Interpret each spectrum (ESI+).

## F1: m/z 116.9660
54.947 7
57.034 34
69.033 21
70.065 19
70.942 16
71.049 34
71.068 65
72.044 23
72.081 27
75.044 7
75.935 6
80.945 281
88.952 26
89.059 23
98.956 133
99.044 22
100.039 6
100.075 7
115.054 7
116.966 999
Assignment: Precursor loses H2O to 98.956, 2 H2O to 80.945. Elutes at 0.3 min.

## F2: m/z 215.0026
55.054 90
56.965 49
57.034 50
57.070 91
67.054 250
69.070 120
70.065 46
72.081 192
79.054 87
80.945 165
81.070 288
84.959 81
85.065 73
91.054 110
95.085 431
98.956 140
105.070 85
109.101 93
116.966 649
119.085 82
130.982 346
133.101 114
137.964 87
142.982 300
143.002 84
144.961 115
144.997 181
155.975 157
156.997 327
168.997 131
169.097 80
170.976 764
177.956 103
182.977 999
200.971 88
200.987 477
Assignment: Precursor loses CH4O to 182.977, CH2O2 to 168.997. Low-mass fragments fit 91.054 C7H7+, 79.054 C6H7+. Elutes at 0.4 min.

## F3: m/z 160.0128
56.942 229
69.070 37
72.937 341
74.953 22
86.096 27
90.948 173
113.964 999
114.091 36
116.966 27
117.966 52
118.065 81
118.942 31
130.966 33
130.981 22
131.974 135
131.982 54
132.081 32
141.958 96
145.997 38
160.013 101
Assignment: Reads as inorganic or metal-containing ion. Elutes at 0.4 min.

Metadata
Instrument: Q Exactive
Run type: blank
Method: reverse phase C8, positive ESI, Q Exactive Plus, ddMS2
Study: Mice GIMap Large-Intestine Positive
Accession: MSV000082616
